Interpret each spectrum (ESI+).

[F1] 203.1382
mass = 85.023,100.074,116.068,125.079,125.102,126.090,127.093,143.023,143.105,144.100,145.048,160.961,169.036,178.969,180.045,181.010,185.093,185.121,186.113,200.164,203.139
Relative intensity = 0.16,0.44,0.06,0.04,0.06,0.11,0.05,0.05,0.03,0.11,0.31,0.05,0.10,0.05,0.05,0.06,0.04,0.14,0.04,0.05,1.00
Likely formula C9H18N2O3 ([M+H]+, ion C9H19N2O3+). RT 0.3 min.

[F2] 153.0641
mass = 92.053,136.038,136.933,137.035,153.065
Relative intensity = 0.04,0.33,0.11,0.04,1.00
[M+H]+ of C7H8N2O2; best candidate, uncertain: N1-Methyl-4-pyridone-3-carboxamide, Cn1ccc(=O)c(C(N)=O)c1. This scan alone may not settle the call. RT 0.4 min.
Peaks: 136.038 = C7H6NO2+ (loss of NH3); 137.035 = C6H5N2O2+ (loss of CH4); 153.065 = C7H9N2O2+ (precursor)
Chance of each structure for C7H8N2O2 [M+H]+: 0.66 N1-Methyl-4-pyridone-3-carboxamide, Cn1ccc(=O)c(C(N)=O)c1; 0.34 something else

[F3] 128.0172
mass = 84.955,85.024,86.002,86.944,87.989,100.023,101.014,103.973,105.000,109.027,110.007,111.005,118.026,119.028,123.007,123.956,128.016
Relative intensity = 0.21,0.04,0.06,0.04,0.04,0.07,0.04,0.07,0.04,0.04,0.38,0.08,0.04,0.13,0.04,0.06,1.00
Ion formula C5H6NOS+; adduct and structure open. This scan alone may not settle the call. RT 0.2 min.

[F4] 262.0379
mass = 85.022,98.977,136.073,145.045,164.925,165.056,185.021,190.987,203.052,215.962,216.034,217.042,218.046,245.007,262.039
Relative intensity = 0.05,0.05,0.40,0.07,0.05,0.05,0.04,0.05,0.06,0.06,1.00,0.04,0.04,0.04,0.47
Ion formula C9H12NO6S+; adduct and structure open. This scan alone may not settle the call. RT 0.4 min.

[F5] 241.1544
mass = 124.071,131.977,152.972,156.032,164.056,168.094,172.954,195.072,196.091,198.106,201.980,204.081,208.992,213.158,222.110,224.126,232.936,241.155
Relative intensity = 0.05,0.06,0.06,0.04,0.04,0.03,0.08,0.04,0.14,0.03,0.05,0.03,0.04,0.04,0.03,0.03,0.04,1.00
Losses from the precursor: NH3 to 224.126, CO to 213.158. RT 0.3 min.

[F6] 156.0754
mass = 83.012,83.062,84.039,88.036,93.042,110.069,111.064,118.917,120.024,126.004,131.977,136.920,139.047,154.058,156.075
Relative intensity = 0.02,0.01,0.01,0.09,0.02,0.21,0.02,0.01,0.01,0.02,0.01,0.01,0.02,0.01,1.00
[M+H]+ of C6H9N3O2; best candidate, uncertain: histidine, NC(Cc1c[nH]cn1)C(=O)O. This scan alone may not settle the call. RT 0.3 min.
Peaks: 83.012 = C4H3O2+ (loss of C2H7N3); 110.069 = C5H8N3+ (loss of CH2O2); 156.075 = C6H10N3O2+ (precursor)
Chance of each structure for C6H9N3O2 [M+H]+: 0.68 histidine, NC(Cc1c[nH]cn1)C(=O)O; 0.32 something else

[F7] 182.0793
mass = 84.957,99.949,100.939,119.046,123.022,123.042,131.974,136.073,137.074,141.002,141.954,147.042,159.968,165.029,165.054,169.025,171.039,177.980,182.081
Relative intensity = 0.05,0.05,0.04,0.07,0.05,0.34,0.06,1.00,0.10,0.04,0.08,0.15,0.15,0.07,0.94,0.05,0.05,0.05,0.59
Ion formula C9H12NO3+; adduct and structure open. This scan alone may not settle the call. RT 0.3 min.
Peaks: 123.042 = C7H7O2+ (loss of C2H5NO); 147.042 = C9H7O2+ (loss of H2O + NH3); 165.054 = C9H9O3+ (loss of NH3); 182.081 = C9H12NO3+ (precursor)

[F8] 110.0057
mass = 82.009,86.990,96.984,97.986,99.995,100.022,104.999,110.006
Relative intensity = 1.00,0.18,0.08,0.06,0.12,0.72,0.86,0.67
Ion formula C5H4NS+; adduct and structure open. Another ion of the same compound would help confirm this. RT 0.2 min.

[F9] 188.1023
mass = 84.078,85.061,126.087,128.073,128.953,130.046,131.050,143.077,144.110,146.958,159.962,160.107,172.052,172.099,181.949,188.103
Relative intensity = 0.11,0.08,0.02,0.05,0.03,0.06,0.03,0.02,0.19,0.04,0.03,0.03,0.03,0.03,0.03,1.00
Best ion formula, uncertain: C7H14N3O3+. Another ion of the same compound would help confirm this. RT 0.3 min.

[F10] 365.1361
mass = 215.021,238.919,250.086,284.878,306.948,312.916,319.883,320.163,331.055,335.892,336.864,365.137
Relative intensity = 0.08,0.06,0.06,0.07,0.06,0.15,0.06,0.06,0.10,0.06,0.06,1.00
Ion formula C20H22NaO5+; adduct and structure open. Another ion of the same compound would help confirm this. RT 0.1 min.

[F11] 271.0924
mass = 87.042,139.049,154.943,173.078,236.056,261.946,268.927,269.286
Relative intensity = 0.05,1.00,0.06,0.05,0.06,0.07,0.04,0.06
Likely formula C11H14N2O6 ([M+H]+, ion C11H15N2O6+). This scan alone may not settle the call. RT 0.5 min.
Peaks: 87.042 = C4H7O2+; 139.049 = C6H7N2O2+; 236.056 = C11H10NO5+ (loss of H2O + NH3)
Chance of each structure for C11H14N2O6 [M+H]+: 0.13 1 Beta-ribofuranosylpyridin-4-one 3-carboxamide, NC(=O)c1cn(C2OC(CO)C(O)C2O)ccc1=O; 0.05 NC(=O)c1cccn(C2OC(CO)C(O)C2O)c1=O; 0.82 something else

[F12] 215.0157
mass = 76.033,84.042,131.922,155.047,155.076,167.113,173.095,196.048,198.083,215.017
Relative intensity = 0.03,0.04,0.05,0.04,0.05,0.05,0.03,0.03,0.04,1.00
Ion formula C6H8NaO7+; adduct and structure open. Another ion of the same compound would help confirm this. RT 0.3 min.

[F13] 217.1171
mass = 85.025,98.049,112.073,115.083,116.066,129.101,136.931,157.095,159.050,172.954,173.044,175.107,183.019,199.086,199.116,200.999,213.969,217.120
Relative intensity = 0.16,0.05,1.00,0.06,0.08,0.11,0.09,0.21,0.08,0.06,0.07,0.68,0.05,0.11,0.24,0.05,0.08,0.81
Ion formula C9H17N2O4+; adduct and structure open. This scan alone may not settle the call. RT 0.5 min.

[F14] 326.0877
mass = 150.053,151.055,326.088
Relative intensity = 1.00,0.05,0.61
Likely formula C14H15NO8 ([M+H]+, ion C14H16NO8+). This scan alone may not settle the call. RT 0.5 min.
Peaks: 150.053 = C8H8NO2+; 326.088 = C14H16NO8+ (precursor)

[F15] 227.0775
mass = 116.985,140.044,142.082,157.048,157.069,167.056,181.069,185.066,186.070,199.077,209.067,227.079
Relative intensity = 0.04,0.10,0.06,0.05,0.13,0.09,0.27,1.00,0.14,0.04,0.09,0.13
[M+H]+ of C8H10N4O4; best candidate, uncertain: 5-Acetylamino-6-formylamino-3-methyluracil, CC(=O)Nc1c(NC=O)[nH]c(=O)n(C)c1=O. RT 0.4 min.
Peaks: 140.044 = C5H6N3O2+ (loss of C3H5NO2); 167.056 = C6H7N4O2+ (loss of C2H4O2); 185.066 = C6H9N4O3+ (loss of C2H2O); 209.067 = C8H9N4O3+ (loss of H2O); 227.079 = C8H11N4O4+ (precursor)
Chance of each structure for C8H10N4O4 [M+H]+: 0.54 5-Acetylamino-6-formylamino-3-methyluracil, CC(=O)Nc1c(NC=O)[nH]c(=O)n(C)c1=O; 0.07 CC(=O)Nc1[nH]c(=O)n(C)c(=O)c1NC=O; 0.39 something else

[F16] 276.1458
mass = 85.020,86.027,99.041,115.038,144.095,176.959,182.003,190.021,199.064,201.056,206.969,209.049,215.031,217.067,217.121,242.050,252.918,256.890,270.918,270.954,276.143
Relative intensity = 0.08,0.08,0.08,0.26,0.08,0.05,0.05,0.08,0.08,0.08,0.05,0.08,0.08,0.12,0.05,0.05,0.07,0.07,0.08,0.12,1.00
Best ion formula, uncertain: C12H22NO6+. This scan alone may not settle the call. RT 0.4 min.

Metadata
Organism or sample type: Homo sapiens
MS platform: maXis
Study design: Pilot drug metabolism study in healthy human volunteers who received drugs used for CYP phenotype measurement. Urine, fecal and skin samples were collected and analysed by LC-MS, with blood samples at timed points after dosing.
Material: urine
Clinical group: healthy
Data set: DrugMetabolism
Tags: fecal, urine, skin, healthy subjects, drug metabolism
